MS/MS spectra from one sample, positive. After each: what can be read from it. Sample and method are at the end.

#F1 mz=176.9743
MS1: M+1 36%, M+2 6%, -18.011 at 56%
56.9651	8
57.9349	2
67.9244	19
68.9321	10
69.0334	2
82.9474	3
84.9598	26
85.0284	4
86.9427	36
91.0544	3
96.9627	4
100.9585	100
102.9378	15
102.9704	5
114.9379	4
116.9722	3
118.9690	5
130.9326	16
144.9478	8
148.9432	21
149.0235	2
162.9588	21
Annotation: Reads as inorganic or metal-containing ion. It comes off at 4.9 min. CE 60.

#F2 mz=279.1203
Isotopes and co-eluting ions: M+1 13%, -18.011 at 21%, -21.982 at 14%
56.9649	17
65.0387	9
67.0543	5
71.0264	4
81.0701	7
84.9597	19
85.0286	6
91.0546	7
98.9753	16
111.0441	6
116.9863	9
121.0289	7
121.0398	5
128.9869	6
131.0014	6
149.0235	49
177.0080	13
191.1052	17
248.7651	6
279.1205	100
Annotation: Ion C13H20NaO5+, likely [M+Na]+ of C13H20O5; structure open. This ion alone may not settle the call. It comes off at 4.9 min. CE 60.
Fragment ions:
  279.1205 C13H20NaO5+ precursor
  191.1052 C10H16NaO2+ (loss of C3H4O3)
  149.0235 C8H5O3+
  121.0289 C7H5O2+
  111.0441 C6H7O2+
  91.0546 C7H7+
  85.0286 C4H5O2+
  81.0701 C6H9+
  67.0543 C5H7+
  65.0387 C5H5+

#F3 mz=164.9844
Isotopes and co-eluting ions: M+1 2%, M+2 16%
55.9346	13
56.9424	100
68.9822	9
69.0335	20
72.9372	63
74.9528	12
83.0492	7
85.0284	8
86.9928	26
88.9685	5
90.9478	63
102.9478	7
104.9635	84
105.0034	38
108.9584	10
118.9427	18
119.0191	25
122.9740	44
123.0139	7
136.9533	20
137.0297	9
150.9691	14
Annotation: Reads as inorganic or metal-containing ion. It comes off at 4.9 min. CE 60.

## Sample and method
Organism: Cormus domestica
Mass spectrometer: Thermo Q Exactive Orbitrap
Sample metadata: material: fruit; extract: ethanol:water 4:1; method: positive mode, data-dependent top5 MS2; time: T1 (harvest ripening stage 1); chromatography: Reversed phase; ACQUITY UPLC BEH C18 (100 x 2.1mm,1.7um)
Study: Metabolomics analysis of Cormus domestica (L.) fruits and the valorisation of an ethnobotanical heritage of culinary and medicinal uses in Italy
